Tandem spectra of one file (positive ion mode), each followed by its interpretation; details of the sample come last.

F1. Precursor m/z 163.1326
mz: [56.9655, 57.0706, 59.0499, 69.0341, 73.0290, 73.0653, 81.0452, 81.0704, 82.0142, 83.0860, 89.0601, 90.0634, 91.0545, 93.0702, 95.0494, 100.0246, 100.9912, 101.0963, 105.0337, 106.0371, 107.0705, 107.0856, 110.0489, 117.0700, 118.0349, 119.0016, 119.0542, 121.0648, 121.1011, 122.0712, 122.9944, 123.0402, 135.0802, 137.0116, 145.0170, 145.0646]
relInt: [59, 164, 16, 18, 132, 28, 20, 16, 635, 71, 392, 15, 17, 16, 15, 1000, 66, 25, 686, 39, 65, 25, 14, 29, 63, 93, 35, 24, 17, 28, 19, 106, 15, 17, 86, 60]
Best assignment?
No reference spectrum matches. No formula scored well. Small ions: 107.0705 C4H11O3+, 89.0601 C4H9O2+. Eluted at 34.6 min.

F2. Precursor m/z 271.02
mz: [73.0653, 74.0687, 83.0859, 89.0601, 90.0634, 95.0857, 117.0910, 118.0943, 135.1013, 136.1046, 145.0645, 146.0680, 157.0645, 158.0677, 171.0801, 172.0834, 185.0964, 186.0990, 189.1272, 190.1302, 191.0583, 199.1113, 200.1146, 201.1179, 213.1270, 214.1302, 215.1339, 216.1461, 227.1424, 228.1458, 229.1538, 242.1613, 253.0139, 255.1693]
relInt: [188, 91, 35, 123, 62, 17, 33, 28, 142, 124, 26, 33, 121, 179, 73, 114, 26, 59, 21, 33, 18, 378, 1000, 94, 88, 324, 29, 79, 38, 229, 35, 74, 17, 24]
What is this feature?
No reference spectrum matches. No formula scored well. Small ions: 89.0601 C4H9O2+. Eluted at 34.7 min.

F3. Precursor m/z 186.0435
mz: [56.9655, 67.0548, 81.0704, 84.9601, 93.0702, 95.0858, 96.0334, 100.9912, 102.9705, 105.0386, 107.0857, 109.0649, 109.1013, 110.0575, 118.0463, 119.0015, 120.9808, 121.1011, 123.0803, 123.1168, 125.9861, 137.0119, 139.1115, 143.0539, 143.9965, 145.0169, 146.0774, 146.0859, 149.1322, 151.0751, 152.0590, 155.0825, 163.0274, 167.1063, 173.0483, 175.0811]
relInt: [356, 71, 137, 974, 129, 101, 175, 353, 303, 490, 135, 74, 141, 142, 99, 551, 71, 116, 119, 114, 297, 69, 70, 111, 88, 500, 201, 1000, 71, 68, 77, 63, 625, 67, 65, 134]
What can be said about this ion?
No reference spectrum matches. No formula scored well. Small ions: 151.0751 C9H11O2+, 123.0803 C8H11O+, 109.0649 C7H9O+, 107.0857 C8H11+. Eluted at 34.7 min.

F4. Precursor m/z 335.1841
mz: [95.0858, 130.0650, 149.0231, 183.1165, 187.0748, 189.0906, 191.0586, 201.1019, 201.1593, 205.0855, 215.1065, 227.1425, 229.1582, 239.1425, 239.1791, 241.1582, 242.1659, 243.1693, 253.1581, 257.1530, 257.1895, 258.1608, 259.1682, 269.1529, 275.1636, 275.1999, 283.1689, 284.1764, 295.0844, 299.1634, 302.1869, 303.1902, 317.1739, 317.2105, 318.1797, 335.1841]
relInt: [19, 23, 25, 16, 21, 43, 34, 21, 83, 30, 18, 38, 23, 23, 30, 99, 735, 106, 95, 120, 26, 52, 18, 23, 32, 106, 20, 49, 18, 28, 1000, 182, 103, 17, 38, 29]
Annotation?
Likely calcium adduct ion: CaC17H31N2S+. Eluted at 34.7 min.

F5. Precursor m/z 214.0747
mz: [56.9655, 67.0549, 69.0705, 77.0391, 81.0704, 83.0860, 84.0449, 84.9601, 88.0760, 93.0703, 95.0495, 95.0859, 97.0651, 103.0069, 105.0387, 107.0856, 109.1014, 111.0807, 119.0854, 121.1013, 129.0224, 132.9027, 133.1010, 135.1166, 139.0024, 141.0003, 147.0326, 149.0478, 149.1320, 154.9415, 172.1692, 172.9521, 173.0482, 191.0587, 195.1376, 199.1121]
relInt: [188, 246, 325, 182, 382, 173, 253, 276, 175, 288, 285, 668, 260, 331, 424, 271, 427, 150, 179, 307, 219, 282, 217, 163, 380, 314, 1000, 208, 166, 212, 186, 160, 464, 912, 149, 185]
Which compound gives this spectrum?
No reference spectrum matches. No formula scored well. Small ions: 135.1166 C10H15+, 111.0807 C7H11O+, 109.1014 C8H13+, 107.0856 C8H11+, 97.0651 C6H9O+, 95.0859 C7H11+, 95.0495 C6H7O+, 93.0703 C7H9+, 88.0760 C4H10NO+. Eluted at 34.7 min.

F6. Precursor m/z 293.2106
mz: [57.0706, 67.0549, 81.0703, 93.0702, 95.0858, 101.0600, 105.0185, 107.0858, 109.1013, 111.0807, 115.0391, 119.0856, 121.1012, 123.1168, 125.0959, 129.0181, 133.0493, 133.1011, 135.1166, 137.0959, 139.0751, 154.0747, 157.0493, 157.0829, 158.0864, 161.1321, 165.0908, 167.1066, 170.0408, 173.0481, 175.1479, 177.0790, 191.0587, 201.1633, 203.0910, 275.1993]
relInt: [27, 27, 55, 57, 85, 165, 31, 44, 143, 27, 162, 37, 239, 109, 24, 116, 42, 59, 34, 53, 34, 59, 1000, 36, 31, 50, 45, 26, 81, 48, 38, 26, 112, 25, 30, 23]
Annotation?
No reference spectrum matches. No formula scored well. Small ions: 137.0959 C9H13O+, 133.1011 C10H13+, 123.1168 C9H15+, 121.1012 C9H13+, 115.0391 C5H7O3+, 109.1013 C8H13+, 101.0600 C5H9O2+, 95.0858 C7H11+, 93.0702 C7H9+. Eluted at 34.7 min.

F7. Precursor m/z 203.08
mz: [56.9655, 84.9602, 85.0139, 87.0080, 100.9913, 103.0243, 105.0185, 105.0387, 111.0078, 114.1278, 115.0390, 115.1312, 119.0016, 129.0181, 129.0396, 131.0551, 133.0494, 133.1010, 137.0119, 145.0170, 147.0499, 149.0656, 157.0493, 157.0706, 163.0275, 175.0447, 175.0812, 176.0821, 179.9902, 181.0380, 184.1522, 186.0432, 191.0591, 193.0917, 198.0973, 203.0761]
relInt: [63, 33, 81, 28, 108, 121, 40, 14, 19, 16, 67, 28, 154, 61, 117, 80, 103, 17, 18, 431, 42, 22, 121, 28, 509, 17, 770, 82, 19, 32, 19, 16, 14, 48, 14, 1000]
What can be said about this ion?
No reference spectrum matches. No formula scored well. Small ions: 157.0493 C7H9O4+, 133.0494 C5H9O4+, 129.0181 C5H5O4+. Eluted at 34.7 min.

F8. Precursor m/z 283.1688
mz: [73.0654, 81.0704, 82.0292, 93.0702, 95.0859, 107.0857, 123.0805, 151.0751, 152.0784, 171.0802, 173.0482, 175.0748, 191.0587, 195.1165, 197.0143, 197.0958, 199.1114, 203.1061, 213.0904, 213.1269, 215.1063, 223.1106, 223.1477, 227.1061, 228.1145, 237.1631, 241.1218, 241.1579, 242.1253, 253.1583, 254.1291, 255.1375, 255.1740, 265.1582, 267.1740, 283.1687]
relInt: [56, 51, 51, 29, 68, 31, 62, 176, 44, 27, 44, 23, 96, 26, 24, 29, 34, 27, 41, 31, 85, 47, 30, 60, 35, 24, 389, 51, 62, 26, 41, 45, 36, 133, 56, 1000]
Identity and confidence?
Likely calcium adduct ion: CaC11H28N2O2Na+. Eluted at 34.8 min.

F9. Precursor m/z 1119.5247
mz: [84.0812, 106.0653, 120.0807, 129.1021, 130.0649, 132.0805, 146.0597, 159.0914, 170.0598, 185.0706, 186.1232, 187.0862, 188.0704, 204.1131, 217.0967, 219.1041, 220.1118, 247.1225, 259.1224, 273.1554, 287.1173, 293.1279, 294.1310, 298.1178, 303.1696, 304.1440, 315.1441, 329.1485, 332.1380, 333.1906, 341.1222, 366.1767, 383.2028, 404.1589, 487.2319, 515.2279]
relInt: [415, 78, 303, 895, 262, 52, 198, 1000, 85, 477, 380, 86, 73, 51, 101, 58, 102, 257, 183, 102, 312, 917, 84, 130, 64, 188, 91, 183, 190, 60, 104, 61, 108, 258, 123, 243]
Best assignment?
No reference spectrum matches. No formula scored well. Small ions: 159.0914 C10H11N2+, 132.0805 C9H10N+, 130.0649 C9H8N+, 129.1021 C6H13N2O+, 120.0807 C8H10N+, 106.0653 C7H8N+. Eluted at 34.8 min.

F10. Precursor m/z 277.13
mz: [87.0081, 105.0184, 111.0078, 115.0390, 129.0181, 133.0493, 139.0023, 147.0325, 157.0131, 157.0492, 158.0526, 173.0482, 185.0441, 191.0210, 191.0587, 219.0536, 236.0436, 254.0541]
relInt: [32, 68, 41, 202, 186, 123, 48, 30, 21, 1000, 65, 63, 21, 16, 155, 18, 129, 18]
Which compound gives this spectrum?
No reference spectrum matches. No formula scored well. Small ions: 129.0181 C5H5O4+, 115.0390 C5H7O3+, 105.0184 C3H5O4+. Eluted at 34.8 min.

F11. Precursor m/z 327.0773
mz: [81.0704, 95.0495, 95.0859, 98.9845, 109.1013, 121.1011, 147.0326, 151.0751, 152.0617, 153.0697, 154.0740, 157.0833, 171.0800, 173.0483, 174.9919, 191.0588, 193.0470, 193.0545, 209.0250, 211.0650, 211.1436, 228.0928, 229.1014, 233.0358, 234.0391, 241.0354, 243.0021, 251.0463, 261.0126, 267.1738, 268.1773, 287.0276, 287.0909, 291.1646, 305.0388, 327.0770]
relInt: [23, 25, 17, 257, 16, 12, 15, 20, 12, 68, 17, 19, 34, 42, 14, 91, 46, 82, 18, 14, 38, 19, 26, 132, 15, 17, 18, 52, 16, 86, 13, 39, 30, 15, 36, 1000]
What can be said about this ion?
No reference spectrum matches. No formula scored well. Small ions: 109.1013 C8H13+, 95.0859 C7H11+. Eluted at 34.8 min.

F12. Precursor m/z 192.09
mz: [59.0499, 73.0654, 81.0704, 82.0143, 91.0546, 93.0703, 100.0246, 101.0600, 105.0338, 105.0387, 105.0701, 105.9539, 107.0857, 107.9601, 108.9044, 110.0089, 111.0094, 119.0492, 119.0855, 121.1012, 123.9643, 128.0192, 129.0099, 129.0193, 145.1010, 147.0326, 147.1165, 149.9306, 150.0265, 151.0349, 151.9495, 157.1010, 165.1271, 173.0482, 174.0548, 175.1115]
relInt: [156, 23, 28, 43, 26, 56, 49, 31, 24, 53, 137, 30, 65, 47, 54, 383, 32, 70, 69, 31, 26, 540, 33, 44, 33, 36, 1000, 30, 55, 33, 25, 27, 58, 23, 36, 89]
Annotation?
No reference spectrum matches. No formula scored well. Small ions: 119.0855 C9H11+. Eluted at 34.8 min.

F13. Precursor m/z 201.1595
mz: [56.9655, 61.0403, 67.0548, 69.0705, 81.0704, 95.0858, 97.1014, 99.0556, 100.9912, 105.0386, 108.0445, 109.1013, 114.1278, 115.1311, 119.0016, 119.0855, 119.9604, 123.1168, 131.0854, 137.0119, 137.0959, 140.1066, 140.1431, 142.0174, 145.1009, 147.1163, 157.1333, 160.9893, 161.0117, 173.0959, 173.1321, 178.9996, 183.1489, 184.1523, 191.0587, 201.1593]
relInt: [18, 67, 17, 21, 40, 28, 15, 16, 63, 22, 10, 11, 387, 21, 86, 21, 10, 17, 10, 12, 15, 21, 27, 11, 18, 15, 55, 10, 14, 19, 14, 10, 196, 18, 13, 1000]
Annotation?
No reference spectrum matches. No formula scored well. Small ions: 157.1333 C8H17N2O+, 140.1431 C9H18N+, 140.1066 C8H14NO+, 114.1278 C7H16N+, 95.0858 C7H11+. Eluted at 34.8 min.

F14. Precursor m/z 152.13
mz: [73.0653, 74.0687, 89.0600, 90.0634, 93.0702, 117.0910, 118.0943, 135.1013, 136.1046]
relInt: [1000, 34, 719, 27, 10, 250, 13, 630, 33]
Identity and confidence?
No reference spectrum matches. No formula scored well. Eluted at 34.8 min.

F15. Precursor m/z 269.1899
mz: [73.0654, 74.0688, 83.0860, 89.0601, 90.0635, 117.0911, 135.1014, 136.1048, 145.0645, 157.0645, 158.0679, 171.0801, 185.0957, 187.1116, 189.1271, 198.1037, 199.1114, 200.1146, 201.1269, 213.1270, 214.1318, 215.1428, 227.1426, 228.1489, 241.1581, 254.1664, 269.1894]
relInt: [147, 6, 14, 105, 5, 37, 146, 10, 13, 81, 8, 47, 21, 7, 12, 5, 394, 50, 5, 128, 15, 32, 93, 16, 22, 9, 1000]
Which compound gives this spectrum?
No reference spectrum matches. No formula scored well. Small ions: 135.1014 C6H15O3+. Eluted at 34.9 min.

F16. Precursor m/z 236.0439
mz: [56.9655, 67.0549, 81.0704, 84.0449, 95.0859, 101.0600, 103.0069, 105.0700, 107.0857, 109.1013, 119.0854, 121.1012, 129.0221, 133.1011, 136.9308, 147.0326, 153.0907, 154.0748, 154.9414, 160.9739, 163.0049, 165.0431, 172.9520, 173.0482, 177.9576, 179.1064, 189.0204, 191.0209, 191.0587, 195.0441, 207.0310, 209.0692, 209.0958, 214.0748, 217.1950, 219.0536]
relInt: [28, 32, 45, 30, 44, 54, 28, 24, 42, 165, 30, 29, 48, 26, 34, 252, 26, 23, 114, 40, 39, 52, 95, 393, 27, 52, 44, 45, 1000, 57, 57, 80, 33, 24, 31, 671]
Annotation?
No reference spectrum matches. No formula scored well. Small ions: 101.0600 C5H9O2+. Eluted at 34.9 min.

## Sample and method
Organism: Aspergillus wentii
Acquired on: Q Exactive
Study design: Fungal artificial chromosome mass spectrometry (FAC-MS) study in which Aspergillus species extracts are used to detect metabolites from heterologously expressed biosynthetic gene clusters. Runs cover A. aculeatus, A. terreus and A. wentii, four each.
Data set: FAC-MS A terreus
